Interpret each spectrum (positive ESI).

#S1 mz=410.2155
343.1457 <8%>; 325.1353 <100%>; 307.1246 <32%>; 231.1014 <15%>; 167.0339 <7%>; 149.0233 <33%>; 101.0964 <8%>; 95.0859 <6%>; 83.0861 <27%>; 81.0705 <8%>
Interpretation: Reads as metal adduct ion. Confidence 0.52. RT = 4.6 min

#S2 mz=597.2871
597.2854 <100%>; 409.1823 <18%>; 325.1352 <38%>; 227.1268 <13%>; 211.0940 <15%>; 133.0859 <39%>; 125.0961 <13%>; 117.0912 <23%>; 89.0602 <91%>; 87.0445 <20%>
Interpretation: Tentative composition C28H46NaO12+. RT = 4.6 min.
Annotated peaks: 87.0445 C4H7O2+; 89.0602 C4H9O2+; 117.0912 C6H13O2+; 125.0961 C8H13O+; 211.0940 C9H16NaO4+; 227.1268 C12H19O4+; 409.1823 C19H30NaO8+ loss of C9H16O4; 597.2854 C28H46NaO12+ precursor

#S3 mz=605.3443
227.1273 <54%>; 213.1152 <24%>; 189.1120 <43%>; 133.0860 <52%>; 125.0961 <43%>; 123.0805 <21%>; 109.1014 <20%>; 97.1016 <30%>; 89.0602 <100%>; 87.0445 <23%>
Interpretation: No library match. Formula: undetermined. Low-mass fragments fit 125.0961 C8H13O+, 123.0805 C8H11O+, 109.1014 C8H13+, 97.1016 C7H13+, 89.0602 C4H9O2+, 87.0445 C4H7O2+. Possible markers: 89.0602 (polyethylene glycol unit). RT = 4.6 min

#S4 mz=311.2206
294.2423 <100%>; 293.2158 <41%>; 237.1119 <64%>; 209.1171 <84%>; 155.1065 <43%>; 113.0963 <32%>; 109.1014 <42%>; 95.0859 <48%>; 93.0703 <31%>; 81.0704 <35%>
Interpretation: Ion formula C18H31O4+; adduct and structure open. Confidence 0.99. RT = 4.6 min.
Annotated peaks: 81.0704 C6H9+; 93.0703 C7H9+; 95.0859 C7H11+; 109.1014 C8H13+; 113.0963 C7H13O+ loss of C11H18O3; 155.1065 C9H15O2+ loss of C9H16O2; 209.1171 C12H17O3+ loss of C6H14O

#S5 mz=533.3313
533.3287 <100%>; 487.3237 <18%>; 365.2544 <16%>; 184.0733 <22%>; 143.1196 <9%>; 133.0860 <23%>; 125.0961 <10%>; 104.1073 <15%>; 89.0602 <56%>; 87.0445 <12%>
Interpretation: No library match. Formula: undetermined. Low-mass fragments fit 125.0961 C8H13O+, 104.1073 C5H14NO+, 89.0602 C4H9O2+, 87.0445 C4H7O2+. Possible markers: 104.1073 (choline), 89.0602 (polyethylene glycol unit). RT = 4.6 min

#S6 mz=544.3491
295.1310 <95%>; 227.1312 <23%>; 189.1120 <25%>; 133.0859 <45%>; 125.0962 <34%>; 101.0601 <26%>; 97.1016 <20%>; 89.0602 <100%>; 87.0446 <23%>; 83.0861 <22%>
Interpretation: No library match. Formula: undetermined. Low-mass fragments fit 125.0962 C8H13O+, 101.0601 C5H9O2+, 97.1016 C7H13+, 89.0602 C4H9O2+, 87.0446 C4H7O2+, 83.0861 C6H11+. Possible markers: 89.0602 (polyethylene glycol unit). RT = 4.6 min

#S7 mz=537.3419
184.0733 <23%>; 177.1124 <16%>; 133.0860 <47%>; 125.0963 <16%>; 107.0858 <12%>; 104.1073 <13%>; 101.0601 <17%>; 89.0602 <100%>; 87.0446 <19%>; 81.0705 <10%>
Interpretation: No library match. Formula: undetermined. Low-mass fragments fit 125.0963 C8H13O+, 107.0858 C8H11+, 104.1073 C5H14NO+, 101.0601 C5H9O2+, 89.0602 C4H9O2+, 87.0446 C4H7O2+, 81.0705 C6H9+. Possible markers: 89.0602 (polyethylene glycol unit). RT = 4.6 min

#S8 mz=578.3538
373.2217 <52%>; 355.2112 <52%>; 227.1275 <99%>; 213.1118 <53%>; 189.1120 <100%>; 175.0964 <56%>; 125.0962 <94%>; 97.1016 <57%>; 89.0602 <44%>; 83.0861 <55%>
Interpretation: Tentative composition C28H52NO11+. RT = 4.6 min.
Annotated peaks: 83.0861 C6H11+; 89.0602 C4H9O2+; 97.1016 C7H13+; 125.0962 C8H13O+; 175.0964 C8H15O4+; 189.1120 C9H17O4+; 213.1118 C11H17O4+; 227.1275 C12H19O4+; 355.2112 C19H31O6+; 373.2217 C19H33O7+

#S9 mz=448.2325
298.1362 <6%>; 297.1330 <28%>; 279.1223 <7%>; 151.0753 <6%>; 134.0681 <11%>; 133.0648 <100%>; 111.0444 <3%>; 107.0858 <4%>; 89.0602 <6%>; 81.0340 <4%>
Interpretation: C24H34NO7+; most likely C24H30O7 as [M+NH4]+. No structure assigned. Likely class: Benzene and substituted derivatives. Confidence 0.89. RT = 4.6 min.
Annotated peaks: 107.0858 C8H11+; 133.0648 C9H9O+; 151.0753 C9H11O2+; 279.1223 C15H19O5+ loss of C9H15NO2; 297.1330 C15H21O6+ loss of C9H13NO

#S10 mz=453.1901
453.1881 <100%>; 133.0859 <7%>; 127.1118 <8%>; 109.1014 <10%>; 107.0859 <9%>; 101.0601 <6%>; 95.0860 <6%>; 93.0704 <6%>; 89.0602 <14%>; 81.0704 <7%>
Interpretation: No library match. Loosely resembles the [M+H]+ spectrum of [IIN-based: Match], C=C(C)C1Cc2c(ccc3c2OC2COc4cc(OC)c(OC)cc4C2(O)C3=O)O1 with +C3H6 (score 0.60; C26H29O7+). Tentative formulas, best first: C26H29O7+ (score 0.88, explains 100%). Under C26H29O7+: assigned ions: 127.1118 C8H15O+, 109.1014 C8H13+, 107.0859 C8H11+, 101.0601 C5H9O2+, 95.0860 C7H11+, 93.0704 C7H9+, 81.0704 C6H9+. RT = 4.6 min

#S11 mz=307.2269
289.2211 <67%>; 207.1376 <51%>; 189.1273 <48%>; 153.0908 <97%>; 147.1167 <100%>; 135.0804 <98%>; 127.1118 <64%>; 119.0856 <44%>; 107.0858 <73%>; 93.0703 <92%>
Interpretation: C19H31O3+; most likely C19H30O3 as [M+H]+. No structure assigned. Confidence 0.80. RT = 4.7 min.
Annotated peaks: 93.0703 C7H9+; 107.0858 C8H11+; 119.0856 C9H11+ loss of C10H20O3; 127.1118 C8H15O+ loss of C11H16O2; 135.0804 C9H11O+ loss of C10H20O2; 147.1167 C11H15+ loss of C8H16O3; 153.0908 C9H13O2+ loss of C10H18O; 189.1273 C13H17O+ loss of C6H14O2; 207.1376 C13H19O2+ loss of C6H12O

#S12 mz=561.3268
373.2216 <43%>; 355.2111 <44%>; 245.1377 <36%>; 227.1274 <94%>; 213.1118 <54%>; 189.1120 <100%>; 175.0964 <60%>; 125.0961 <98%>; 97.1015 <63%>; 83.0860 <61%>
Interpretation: Tentative composition C28H49O11+. RT = 4.7 min.
Annotated peaks: 83.0860 C6H11+; 97.1015 C7H13+; 125.0961 C8H13O+; 175.0964 C8H15O4+; 189.1120 C9H17O4+; 213.1118 C11H17O4+; 227.1274 C12H19O4+; 245.1377 C12H21O5+; 355.2111 C19H31O6+; 373.2216 C19H33O7+ loss of C9H16O4

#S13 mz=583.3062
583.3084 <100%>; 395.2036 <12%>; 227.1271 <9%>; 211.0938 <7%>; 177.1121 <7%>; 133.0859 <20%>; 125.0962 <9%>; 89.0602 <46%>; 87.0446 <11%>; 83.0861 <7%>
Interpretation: Tentative composition C28H48NaO11+. RT = 4.7 min.
Annotated peaks: 83.0861 C6H11+; 87.0446 C4H7O2+; 89.0602 C4H9O2+; 125.0962 C8H13O+; 177.1121 C8H17O4+; 211.0938 C9H16NaO4+; 227.1271 C12H19O4+; 395.2036 C19H32NaO7+ loss of C9H16O4; 583.3084 C28H48NaO11+ precursor

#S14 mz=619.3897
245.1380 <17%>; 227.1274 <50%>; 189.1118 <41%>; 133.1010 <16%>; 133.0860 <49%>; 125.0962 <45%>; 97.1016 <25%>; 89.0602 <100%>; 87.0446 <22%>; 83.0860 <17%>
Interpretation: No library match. Formula: undetermined. Low-mass fragments fit 125.0962 C8H13O+, 97.1016 C7H13+, 89.0602 C4H9O2+, 87.0446 C4H7O2+, 83.0860 C6H11+. Possible markers: 89.0602 (polyethylene glycol unit). RT = 4.7 min

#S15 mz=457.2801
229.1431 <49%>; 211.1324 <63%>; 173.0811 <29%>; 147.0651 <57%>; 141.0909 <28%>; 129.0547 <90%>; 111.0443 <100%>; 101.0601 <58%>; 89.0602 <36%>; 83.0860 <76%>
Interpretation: Tentative composition C24H41O8+. A better scan would help confirm this. Confidence 0.68. RT = 4.7 min.
Annotated peaks: 83.0860 C6H11+; 89.0602 C4H9O2+; 101.0601 C5H9O2+; 111.0443 C6H7O2+; 129.0547 C6H9O3+; 141.0909 C8H13O2+; 147.0651 C6H11O4+; 173.0811 C8H13O4+; 211.1324 C12H19O3+; 229.1431 C12H21O4+

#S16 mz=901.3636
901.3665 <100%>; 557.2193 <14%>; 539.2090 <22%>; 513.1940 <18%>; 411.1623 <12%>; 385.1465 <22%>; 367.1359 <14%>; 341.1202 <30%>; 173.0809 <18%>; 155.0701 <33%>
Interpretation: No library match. Formula: undetermined. RT = 4.7 min

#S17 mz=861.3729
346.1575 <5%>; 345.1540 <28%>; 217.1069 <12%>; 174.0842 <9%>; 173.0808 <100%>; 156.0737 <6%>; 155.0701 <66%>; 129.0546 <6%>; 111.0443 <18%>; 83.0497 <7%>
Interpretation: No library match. Formula: undetermined. Low-mass fragments fit 129.0546 C6H9O3+, 111.0443 C6H7O2+, 83.0497 C5H7O+. RT = 4.7 min

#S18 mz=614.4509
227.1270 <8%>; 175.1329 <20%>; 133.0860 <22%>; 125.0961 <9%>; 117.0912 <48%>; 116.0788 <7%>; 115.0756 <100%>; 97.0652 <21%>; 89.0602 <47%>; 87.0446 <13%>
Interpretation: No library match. Formula: undetermined. Low-mass fragments fit 125.0961 C8H13O+, 117.0912 C6H13O2+, 115.0756 C6H11O2+, 97.0652 C6H9O+, 89.0602 C4H9O2+, 87.0446 C4H7O2+. Possible markers: 89.0602 (polyethylene glycol unit). RT = 4.7 min

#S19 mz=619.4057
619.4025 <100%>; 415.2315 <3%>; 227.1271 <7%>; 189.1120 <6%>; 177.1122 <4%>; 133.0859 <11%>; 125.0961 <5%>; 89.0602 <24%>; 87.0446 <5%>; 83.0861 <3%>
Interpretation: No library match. Tentative formulas, best first: C33H55N4O7+ (score 0.10, explains 100%). Low-mass fragments fit 125.0961 C8H13O+, 89.0602 C4H9O2+, 87.0446 C4H7O2+, 83.0861 C6H11+. Possible markers: 89.0602 (polyethylene glycol unit). RT = 4.7 min

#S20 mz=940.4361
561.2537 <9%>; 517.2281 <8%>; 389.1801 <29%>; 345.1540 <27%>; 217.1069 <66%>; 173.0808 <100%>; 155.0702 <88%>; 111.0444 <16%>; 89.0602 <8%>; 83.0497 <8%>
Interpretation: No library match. Formula: undetermined. Low-mass fragments fit 111.0444 C6H7O2+, 89.0602 C4H9O2+, 83.0497 C5H7O+. RT = 4.7 min

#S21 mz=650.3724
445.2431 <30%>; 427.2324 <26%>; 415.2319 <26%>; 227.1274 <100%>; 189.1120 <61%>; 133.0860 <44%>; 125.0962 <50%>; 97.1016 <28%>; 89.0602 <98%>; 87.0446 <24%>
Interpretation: Tentative composition C31H56NO13+. RT = 4.7 min.
Annotated peaks: 87.0446 C4H7O2+; 89.0602 C4H9O2+; 97.1016 C7H13+; 125.0962 C8H13O+; 189.1120 C9H17O4+; 227.1274 C12H19O4+; 415.2319 C21H35O8+; 427.2324 C22H35O8+; 445.2431 C22H37O9+

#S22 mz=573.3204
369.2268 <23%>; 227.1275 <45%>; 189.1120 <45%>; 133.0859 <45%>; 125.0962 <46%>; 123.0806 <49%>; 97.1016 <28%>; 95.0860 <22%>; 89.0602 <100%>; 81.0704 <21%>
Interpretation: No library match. Tentative formulas, best first: C28H49N2O8S+ (score 0.11, explains 93%). Low-mass fragments fit 125.0962 C8H13O+, 123.0806 C8H11O+, 97.1016 C7H13+, 95.0860 C7H11+, 89.0602 C4H9O2+, 81.0704 C6H9+. Possible markers: 89.0602 (polyethylene glycol unit). RT = 4.7 min

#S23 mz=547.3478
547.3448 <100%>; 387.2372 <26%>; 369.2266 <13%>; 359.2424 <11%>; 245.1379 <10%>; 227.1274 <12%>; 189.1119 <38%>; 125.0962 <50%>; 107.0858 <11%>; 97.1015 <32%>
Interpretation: C28H51O10+; most likely C28H50O10 as [M+H]+. No structure assigned. Confidence 0.85. RT = 4.7 min.
Annotated peaks: 97.1015 C7H13+; 107.0858 C8H11+; 125.0962 C8H13O+; 189.1119 C9H17O4+; 227.1274 C12H19O4+; 245.1379 C12H21O5+; 359.2424 C19H35O6+ loss of C9H16O4; 369.2266 C20H33O6+ loss of C8H18O4; 387.2372 C20H35O7+ loss of C8H16O3; 547.3448 C28H51O10+ precursor

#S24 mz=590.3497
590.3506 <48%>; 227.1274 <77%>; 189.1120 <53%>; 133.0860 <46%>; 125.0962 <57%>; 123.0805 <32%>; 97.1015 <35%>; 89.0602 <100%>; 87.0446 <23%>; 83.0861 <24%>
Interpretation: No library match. Formula: undetermined. Low-mass fragments fit 125.0962 C8H13O+, 123.0805 C8H11O+, 97.1015 C7H13+, 89.0602 C4H9O2+, 87.0446 C4H7O2+, 83.0861 C6H11+. Possible markers: 89.0602 (polyethylene glycol unit). RT = 4.7 min

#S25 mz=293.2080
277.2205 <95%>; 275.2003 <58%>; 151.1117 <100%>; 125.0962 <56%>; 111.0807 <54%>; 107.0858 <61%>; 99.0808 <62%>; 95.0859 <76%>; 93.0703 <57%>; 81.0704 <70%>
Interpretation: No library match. Formula: undetermined. Low-mass fragments fit 125.0962 C8H13O+, 111.0807 C7H11O+, 99.0808 C6H11O+, 95.0859 C7H11+, 93.0703 C7H9+, 81.0704 C6H9+. RT = 4.7 min

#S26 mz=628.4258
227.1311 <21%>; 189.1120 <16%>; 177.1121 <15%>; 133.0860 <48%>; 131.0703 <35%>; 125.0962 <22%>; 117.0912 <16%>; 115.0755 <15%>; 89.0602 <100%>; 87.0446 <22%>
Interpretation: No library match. Tentative formulas, best first: C30H62NO12+ (score 0.25, explains 100%). Low-mass fragments fit 131.0703 C6H11O3+, 125.0962 C8H13O+, 117.0912 C6H13O2+, 115.0755 C6H11O2+, 89.0602 C4H9O2+, 87.0446 C4H7O2+. Possible markers: 89.0602 (polyethylene glycol unit). RT = 4.7 min

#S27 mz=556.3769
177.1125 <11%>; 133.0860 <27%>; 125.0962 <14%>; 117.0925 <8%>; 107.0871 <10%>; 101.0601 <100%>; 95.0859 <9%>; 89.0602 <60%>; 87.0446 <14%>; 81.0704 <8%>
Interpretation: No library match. Formula: undetermined. Low-mass fragments fit 125.0962 C8H13O+, 101.0601 C5H9O2+, 95.0859 C7H11+, 89.0602 C4H9O2+, 87.0446 C4H7O2+, 81.0704 C6H9+. Possible markers: 89.0602 (polyethylene glycol unit). RT = 4.7 min

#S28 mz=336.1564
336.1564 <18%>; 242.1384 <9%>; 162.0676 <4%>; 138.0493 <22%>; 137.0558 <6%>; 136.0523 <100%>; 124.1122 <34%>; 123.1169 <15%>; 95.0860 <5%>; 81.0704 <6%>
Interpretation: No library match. Tentative formulas, best first: C14H27NO6P+ (score 0.36, explains 81%). Low-mass fragments fit 124.1122 C8H14N+, 123.1169 C9H15+, 95.0860 C7H11+, 81.0704 C6H9+. RT = 4.7 min

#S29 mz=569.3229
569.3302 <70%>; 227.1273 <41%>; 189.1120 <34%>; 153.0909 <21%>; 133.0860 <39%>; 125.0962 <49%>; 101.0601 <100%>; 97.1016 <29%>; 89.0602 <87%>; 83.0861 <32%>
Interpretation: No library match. Tentative formulas, best first: C32H45N2O7+ (score 0.17, explains 93%). Low-mass fragments fit 125.0962 C8H13O+, 101.0601 C5H9O2+, 97.1016 C7H13+, 89.0602 C4H9O2+, 83.0861 C6H11+. Possible markers: 89.0602 (polyethylene glycol unit). RT = 4.7 min

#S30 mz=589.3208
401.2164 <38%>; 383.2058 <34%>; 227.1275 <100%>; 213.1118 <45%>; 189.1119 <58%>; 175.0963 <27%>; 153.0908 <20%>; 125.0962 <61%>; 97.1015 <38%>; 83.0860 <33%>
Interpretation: Tentative composition C29H49O12+. RT = 4.8 min.
Annotated peaks: 83.0860 C6H11+; 97.1015 C7H13+; 125.0962 C8H13O+; 153.0908 C9H13O2+; 175.0963 C8H15O4+; 189.1119 C9H17O4+; 213.1118 C11H17O4+; 227.1275 C12H19O4+; 383.2058 C20H31O7+; 401.2164 C20H33O8+ loss of C9H16O4

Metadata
Source: Homo sapiens
Acquired on: Q Exactive
Preparation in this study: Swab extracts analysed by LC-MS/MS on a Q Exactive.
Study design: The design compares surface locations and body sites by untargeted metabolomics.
Sample metadata: material: skin swab
Data set: MS Human habitat Group 3
